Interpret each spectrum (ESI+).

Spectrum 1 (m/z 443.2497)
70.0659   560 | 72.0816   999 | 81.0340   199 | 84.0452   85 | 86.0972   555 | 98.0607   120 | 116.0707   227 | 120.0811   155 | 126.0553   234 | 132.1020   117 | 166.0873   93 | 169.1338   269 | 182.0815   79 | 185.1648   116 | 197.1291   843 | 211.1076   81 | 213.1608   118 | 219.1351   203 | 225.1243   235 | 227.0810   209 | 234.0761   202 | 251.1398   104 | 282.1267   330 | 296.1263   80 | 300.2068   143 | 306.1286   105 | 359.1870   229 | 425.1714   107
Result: Ion formula probably C20H35N4O7+. Retention 8.8 min.
Peaks:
70.0659 C4H8N+
72.0816 C4H10N+
81.0340 C5H5O+
84.0452 C4H6NO+
86.0972 C5H12N+
98.0607 C5H8NO+
116.0707 C5H10NO2+
120.0811 C8H10N+
126.0553 C6H8NO2+
132.1020 C6H14NO2+
166.0873 C9H12NO2+
169.1338 C9H17N2O+
182.0815 C9H12NO3+
185.1648 C10H21N2O+
197.1291 C10H17N2O2+
213.1608 C11H21N2O2+
219.1351 C9H19N2O4+
225.1243 C11H17N2O3+
234.0761 C10H10N4O3+•
251.1398 C13H19N2O3+
282.1267 C18H18O3+•
296.1263 C13H18N3O5+

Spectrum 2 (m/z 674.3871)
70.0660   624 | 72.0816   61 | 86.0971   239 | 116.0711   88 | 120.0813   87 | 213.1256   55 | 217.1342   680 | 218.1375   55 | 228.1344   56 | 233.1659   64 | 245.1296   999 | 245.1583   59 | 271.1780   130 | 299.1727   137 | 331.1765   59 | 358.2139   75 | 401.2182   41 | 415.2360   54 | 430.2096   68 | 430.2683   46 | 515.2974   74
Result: Tentatively CC(C)CC(NC(=O)C(N)Cc1ccccc1)C(=O)NC(CC(C)C)C(=O)NC(C)C(=O)N1CCCC1C(=O)NC(CC(N)=O)C(=O)O or a related isomer (C33H51N7O8, [M+H]+). Likely class: Polypeptides. Retention 8.8 min.
Peaks:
70.0660 C4H8N+
72.0816 C4H10N+
86.0971 C5H12N+
116.0711 C5H10NO2+
120.0813 C8H10N+
217.1342 C13H17N2O+
228.1344 C10H18N3O3+
233.1659 C14H21N2O+
245.1296 C14H17N2O2+
271.1780 C12H23N4O3+
299.1727 C13H23N4O4+
331.1765 C16H27O7+
358.2139 C20H28N3O3+
401.2182 C20H33O8+
430.2096 C21H28N5O5+
430.2683 C19H36N5O6+

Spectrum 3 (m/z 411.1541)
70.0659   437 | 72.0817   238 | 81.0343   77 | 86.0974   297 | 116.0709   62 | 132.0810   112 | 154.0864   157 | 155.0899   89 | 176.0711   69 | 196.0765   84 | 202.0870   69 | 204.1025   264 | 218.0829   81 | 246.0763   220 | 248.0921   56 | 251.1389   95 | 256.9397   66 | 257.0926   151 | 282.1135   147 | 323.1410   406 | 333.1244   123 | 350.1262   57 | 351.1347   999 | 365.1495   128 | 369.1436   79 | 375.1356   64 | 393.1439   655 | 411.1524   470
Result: Likely metal adduct ion. Retention 8.8 min.

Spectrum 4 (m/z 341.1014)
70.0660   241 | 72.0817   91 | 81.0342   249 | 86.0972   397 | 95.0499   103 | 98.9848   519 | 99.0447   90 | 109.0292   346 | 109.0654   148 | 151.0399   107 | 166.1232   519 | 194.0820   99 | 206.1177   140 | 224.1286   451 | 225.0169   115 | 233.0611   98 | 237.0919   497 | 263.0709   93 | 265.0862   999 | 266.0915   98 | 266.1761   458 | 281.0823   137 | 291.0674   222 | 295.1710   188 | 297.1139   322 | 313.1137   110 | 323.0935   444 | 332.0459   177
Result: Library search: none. Formula: undetermined. Losses from the precursor: H2O to 323.0935, CO2 to 297.1139, C2H4O2 to 281.0823. Small ions: 166.1232 C10H16NO+, 109.0654 C7H9O+, 109.0292 C6H5O2+, 99.0447 C5H7O2+, 95.0499 C6H7O+, 86.0972 C5H12N+, 81.0342 C5H5O+, 70.0660 C4H8N+. Possible markers: 86.0972 (leucine or isoleucine immonium), 70.0660 (proline immonium). Retention 8.8 min.

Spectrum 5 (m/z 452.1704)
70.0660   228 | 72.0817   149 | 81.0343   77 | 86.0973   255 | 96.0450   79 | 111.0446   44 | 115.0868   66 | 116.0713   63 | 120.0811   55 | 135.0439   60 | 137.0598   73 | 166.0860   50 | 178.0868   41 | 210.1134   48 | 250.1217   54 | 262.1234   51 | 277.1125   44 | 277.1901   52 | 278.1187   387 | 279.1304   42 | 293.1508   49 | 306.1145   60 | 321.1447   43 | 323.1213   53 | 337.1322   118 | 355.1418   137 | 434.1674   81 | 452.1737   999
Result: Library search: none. Formula: undetermined. Losses from the precursor: C6H10O4 to 306.1145. Small ions: 120.0811 C8H10N+, 116.0713 C5H10NO2+, 115.0868 C5H11N2O+, 111.0446 C6H7O2+, 96.0450 C5H6NO+, 86.0973 C5H12N+, 81.0343 C5H5O+, 70.0660 C4H8N+. Possible markers: 86.0973 (leucine or isoleucine immonium), 70.0660 (proline immonium). Retention 8.8 min.

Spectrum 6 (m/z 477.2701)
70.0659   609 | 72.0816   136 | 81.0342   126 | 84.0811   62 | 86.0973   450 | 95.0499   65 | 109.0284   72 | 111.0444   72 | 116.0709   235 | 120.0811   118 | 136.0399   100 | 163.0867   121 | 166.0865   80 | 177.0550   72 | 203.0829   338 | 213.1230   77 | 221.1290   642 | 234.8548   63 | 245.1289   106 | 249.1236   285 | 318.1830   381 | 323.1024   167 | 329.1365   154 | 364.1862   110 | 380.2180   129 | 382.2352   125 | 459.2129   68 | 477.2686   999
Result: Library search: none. Formula: undetermined. Small ions: 120.0811 C8H10N+, 116.0709 C5H10NO2+, 111.0444 C6H7O2+, 95.0499 C6H7O+, 86.0973 C5H12N+, 84.0811 C5H10N+, 81.0342 C5H5O+, 72.0816 C4H10N+, 70.0659 C4H8N+. Possible markers: 120.0811 (phenylalanine immonium), 86.0973 (leucine or isoleucine immonium), 70.0659 (proline immonium). Retention 8.8 min.

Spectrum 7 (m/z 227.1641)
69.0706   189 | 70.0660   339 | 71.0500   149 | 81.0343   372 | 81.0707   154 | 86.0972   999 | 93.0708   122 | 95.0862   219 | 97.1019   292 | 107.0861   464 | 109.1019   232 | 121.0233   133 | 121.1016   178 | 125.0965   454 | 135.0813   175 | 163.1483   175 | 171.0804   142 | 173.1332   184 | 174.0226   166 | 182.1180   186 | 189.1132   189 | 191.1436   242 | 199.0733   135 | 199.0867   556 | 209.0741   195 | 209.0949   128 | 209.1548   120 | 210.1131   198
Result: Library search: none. Formula: undetermined. Losses from the precursor: H2O to 209.1548, 2 H2O to 191.1436, 3 H2O to 173.1332, CH2O2 + H2O to 163.1483. Small ions: 163.1483 C12H19+, 125.0965 C8H13O+, 121.1016 C9H13+, 109.1019 C8H13+, 107.0861 C8H11+, 97.1019 C7H13+, 95.0862 C7H11+, 93.0708 C7H9+, 81.0707 C6H9+, 81.0343 C5H5O+, 71.0500 C4H7O+, 69.0706 C5H9+. Retention 8.8 min.

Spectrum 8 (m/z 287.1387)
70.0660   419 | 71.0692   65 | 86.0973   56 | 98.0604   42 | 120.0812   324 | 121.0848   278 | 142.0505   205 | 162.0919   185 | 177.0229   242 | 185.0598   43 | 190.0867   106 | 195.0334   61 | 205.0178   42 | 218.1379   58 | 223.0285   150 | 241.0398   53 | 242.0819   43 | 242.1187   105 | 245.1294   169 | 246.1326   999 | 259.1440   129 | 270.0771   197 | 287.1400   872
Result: C16H19N2O3+; most likely C16H18N2O3 as [M+H]+. No structure assigned. Retention 8.8 min.

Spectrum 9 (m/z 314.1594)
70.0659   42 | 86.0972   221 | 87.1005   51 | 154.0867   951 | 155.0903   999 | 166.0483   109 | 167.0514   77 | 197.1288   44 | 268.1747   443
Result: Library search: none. Formula: undetermined. Small ions: 154.0867 C8H12NO2+, 86.0972 C5H12N+. Possible markers: 86.0972 (leucine or isoleucine immonium). Retention 8.9 min.

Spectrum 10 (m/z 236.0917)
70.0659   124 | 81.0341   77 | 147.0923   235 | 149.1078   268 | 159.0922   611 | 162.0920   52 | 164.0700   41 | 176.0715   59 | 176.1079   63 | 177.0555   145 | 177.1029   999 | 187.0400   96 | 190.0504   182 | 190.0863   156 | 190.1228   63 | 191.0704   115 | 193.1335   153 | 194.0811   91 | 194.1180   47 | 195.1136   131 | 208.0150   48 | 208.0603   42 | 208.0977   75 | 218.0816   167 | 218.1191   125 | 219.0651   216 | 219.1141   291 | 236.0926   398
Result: Ion formula probably C12H14NO4+. Retention 8.9 min.

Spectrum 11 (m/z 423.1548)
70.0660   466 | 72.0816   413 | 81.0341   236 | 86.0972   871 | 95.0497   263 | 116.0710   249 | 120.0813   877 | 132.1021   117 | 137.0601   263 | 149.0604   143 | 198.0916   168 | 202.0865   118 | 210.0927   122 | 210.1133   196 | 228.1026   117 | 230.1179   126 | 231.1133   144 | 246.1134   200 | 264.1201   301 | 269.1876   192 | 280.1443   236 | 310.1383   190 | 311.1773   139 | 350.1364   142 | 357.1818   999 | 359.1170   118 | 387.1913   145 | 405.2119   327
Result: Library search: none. Formula: undetermined. Small ions: 132.1021 C6H14NO2+, 120.0813 C8H10N+, 116.0710 C5H10NO2+, 95.0497 C6H7O+, 86.0972 C5H12N+, 81.0341 C5H5O+, 72.0816 C4H10N+, 70.0660 C4H8N+. Possible markers: 120.0813 (phenylalanine immonium), 86.0972 (leucine or isoleucine immonium), 70.0660 (proline immonium). Retention 8.9 min.

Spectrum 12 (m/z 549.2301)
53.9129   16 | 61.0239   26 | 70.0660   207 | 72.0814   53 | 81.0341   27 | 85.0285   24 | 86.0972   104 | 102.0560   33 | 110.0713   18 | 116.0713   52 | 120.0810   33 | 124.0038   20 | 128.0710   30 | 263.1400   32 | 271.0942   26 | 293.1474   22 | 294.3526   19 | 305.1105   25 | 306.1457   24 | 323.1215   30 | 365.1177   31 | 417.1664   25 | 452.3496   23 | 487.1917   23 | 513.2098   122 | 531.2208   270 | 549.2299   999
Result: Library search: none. Tentative formulas, best first: C24H33N6O9+ (89% of fragment height); C30H31F2N4O4+ (96% of fragment height). Small ions: 128.0710 C6H10NO2+, 120.0810 C8H10N+, 116.0713 C5H10NO2+, 110.0713 C5H8N3+, 102.0560 C4H8NO2+, 86.0972 C5H12N+, 85.0285 C4H5O2+, 81.0341 C5H5O+, 72.0814 C4H10N+, 70.0660 C4H8N+. Possible markers: 86.0972 (leucine or isoleucine immonium), 70.0660 (proline immonium). Retention 8.9 min.

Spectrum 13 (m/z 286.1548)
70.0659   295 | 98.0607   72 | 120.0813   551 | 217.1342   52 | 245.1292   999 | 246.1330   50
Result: Ion formula probably C16H20N3O2+. Retention 8.9 min.
Peaks:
70.0659 C4H8N+
98.0607 C5H8NO+
120.0813 C8H10N+
217.1342 C13H17N2O+ (loss of C3H3NO)
245.1292 C14H17N2O2+ (loss of C2H3N)

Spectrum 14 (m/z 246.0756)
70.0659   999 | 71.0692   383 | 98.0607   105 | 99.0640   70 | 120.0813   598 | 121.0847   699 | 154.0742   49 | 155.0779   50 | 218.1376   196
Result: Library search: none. Formula: undetermined. Small ions: 120.0813 C8H10N+, 98.0607 C5H8NO+, 70.0659 C4H8N+. Possible markers: 120.0813 (phenylalanine immonium), 70.0659 (proline immonium). Retention 8.9 min.

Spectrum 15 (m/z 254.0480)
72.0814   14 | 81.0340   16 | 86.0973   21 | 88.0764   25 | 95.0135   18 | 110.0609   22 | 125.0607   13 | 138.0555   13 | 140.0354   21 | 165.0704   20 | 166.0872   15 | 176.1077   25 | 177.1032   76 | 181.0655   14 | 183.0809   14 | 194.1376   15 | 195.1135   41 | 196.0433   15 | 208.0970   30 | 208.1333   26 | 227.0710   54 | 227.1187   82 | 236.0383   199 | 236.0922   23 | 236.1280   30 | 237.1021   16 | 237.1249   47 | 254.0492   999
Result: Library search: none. Formula: undetermined. Losses from the precursor: H2O to 236.0383. Small ions: 166.0872 C9H12NO2+, 140.0354 C6H6NO3+, 138.0555 C7H8NO2+, 125.0607 C7H9O2+, 110.0609 C6H8NO+, 95.0135 C5H3O2+, 81.0340 C5H5O+. Retention 8.9 min.

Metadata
Source given for the study: cereal vinegar sediment (food)
MS platform: Q Exactive HF-X
Study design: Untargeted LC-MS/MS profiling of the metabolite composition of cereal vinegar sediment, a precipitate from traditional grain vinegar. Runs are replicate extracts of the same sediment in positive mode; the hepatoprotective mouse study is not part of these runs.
Run details: method: positive mode, HSS T3, Q Exactive HF-X; extract: 80% methanol; material: cereal vinegar sediment
Dataset: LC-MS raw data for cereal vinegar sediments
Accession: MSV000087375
